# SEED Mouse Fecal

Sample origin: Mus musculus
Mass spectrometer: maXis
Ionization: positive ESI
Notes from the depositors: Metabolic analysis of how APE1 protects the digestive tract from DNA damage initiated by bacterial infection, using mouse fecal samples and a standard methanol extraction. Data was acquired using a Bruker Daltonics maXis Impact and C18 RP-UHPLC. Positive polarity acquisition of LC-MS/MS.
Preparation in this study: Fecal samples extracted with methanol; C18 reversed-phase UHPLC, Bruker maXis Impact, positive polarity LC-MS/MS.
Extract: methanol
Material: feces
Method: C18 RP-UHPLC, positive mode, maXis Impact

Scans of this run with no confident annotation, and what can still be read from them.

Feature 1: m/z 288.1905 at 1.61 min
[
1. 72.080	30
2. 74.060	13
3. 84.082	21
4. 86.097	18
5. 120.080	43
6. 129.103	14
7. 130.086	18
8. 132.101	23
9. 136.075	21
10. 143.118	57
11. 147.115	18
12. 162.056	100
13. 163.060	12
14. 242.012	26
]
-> Likely formula C13H25N3O4 ([M+H]+, ion C13H26N3O4+). A better scan would help confirm this. Estimated probability 0.71.
Peaks: 72.080 C4H10N+; 74.060 C3H8NO+; 84.082 C5H10N+; 86.097 C5H12N+; 120.080 C8H10N+; 129.103 C6H13N2O+; 130.086 C6H12NO2+; 132.101 C6H14NO2+; 136.075 C8H10NO+; 143.118 C7H15N2O+; 147.115 C11H15+
Candidates for C13H25N3O4 [M+H]+, with the chance of each: Ala-Val-Val, CC(N)C(=O)NC(C(=O)NC(C(=O)O)C(C)C)C(C)C (0.22); none of these (0.78)

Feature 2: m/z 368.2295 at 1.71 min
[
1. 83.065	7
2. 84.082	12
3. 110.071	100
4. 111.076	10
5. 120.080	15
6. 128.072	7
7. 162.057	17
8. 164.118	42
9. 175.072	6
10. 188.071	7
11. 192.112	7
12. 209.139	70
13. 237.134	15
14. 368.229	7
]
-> Likely formula C17H29N5O4 ([M+H]+, ion C17H30N5O4+). Estimated probability 0.92.
Peaks: 110.071 C5H8N3+; 120.080 C8H10N+; 164.118 C9H14N3+; 175.072 C6H11N2O4+; 188.071 C11H10NO2+; 192.112 C10H14N3O+; 209.139 C10H17N4O+; 237.134 C11H17N4O2+; 368.229 precursor
Candidates for C17H29N5O4 [M+H]+, with the chance of each: CC(C)CC(NC(=O)C(NC(=O)C(N)Cc1cnc[nH]1)C(C)C)C(=O)O (0.06); CCC(C)C(NC(=O)C(NC(=O)C(N)Cc1cnc[nH]1)C(C)C)C(=O)O (0.05); none of these (0.89)

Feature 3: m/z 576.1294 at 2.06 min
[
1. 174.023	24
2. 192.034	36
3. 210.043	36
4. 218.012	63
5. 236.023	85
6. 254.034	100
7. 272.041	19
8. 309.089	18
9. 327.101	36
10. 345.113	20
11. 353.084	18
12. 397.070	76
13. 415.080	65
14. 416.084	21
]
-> Formula candidates: C30H26NO9S+ 0.12.
